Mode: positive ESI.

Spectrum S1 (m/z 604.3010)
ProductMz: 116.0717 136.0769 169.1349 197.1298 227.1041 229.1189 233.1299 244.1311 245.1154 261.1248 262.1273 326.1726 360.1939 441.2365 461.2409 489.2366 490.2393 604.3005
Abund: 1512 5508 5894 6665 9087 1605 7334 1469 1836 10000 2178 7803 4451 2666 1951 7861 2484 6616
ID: [M+H]+ of C29H41N5O9; probably beta-casochemotide-1, CC(C)C(NC(=O)C1CCCN1C(=O)C(N)Cc1ccc(O)cc1)C(=O)NC(CCC(=O)O)C(=O)N1CCCC1C(=O)O or a near isomer. Class: Polypeptides. (p = 0.74). RT 165 s.
Candidates for C29H41N5O9 [M+H]+, with the chance of each: beta-casochemotide-1, CC(C)C(NC(=O)C1CCCN1C(=O)C(N)Cc1ccc(O)cc1)C(=O)NC(CCC(=O)O)C(=O)N1CCCC1C(=O)O 74%; none of these 26%
Fragment ions: 116.0717 C5H10NO2+; 136.0769 C8H10NO+; 169.1349 C9H17N2O+; 197.1298 C10H17N2O2+; 227.1041 C10H15N2O4+; 229.1189 C10H17N2O4+; 489.2366 C24H33N4O7+; 604.3005 precursor

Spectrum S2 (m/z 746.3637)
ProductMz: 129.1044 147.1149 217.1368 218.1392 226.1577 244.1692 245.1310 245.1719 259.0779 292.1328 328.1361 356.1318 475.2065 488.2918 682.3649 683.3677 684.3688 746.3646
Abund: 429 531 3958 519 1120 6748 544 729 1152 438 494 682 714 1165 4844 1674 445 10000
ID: Not annotated. RT 172 s.

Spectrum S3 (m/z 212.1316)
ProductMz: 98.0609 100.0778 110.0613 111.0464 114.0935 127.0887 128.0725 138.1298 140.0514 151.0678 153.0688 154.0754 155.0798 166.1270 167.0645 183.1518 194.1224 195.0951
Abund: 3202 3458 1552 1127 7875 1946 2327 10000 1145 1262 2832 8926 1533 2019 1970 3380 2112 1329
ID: Neutral losses: H2O to 194.1224, CH2O2 to 166.1270, C2H2O3 to 138.1298. Small ions: 128.0725 C6H10NO2+. RT 173 s.

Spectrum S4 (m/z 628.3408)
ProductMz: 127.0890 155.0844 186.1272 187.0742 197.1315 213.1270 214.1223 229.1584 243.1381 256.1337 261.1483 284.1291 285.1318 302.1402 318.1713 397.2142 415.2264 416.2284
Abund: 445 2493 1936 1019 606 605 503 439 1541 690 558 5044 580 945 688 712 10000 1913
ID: Formula candidates: C35H51NO7P+, score 0.19. RT 175 s.

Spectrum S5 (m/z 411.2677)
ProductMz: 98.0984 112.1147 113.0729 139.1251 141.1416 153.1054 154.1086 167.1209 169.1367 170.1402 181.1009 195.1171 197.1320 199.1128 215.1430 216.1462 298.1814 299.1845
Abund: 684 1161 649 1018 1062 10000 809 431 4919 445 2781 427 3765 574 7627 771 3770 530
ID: Small ions: 113.0729 C5H9N2O+, 98.0984 C6H12N+. RT 176 s.

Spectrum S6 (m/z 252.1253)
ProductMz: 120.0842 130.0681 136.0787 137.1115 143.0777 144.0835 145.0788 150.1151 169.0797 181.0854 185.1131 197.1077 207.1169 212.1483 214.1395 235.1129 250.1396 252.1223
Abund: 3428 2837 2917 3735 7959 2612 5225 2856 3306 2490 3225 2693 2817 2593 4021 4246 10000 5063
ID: Neutral losses: C5H8O4 to 120.0842. RT 177 s.

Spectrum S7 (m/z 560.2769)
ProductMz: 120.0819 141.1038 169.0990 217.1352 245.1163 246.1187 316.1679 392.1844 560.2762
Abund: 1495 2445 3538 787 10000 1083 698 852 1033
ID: [M+H]+ of C27H37N5O8; probably CC(N)C(=O)N1CCCC1C(=O)NC(Cc1ccccc1)C(=O)N1CCCC1C(=O)NC(CCC(=O)O)C(=O)O or a near isomer. (p = 0.76). RT 179 s.
Candidates for C27H37N5O8 [M+H]+, with the chance of each: CC(N)C(=O)N1CCCC1C(=O)NC(Cc1ccccc1)C(=O)N1CCCC1C(=O)NC(CCC(=O)O)C(=O)O 76%; none of these 24%
Fragment ions: 120.0819 C8H10N+; 141.1038 C7H13N2O+; 169.0990 C8H13N2O2+; 217.1352 C13H17N2O+; 245.1163 C15H17O3+; 560.2762 precursor

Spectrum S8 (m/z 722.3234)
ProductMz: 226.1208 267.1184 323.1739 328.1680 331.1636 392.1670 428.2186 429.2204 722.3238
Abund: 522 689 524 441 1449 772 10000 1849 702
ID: Tentative composition C32H48N7O10S+. This scan alone may not settle the call. (p = 0.73). RT 180 s.
Candidates for C32H47N7O10S [M+H]+, with the chance of each: CS(=O)CCC(N)C(=O)NC(Cc1ccccc1)C(=O)N1CCCC1C(=O)N1CCCC1C(=O)NC(CCC(N)=O)C(=O)NC(CO)C(=O)O (in silico) 13%; none of these 87%

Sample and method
Source given for the study: environmental samples
Acquired on: maXis
Preparation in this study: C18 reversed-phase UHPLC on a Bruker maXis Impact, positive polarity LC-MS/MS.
Material: bacterial isolate
Setting: cave
Project: Cave Bacteria Metabolic Profiling
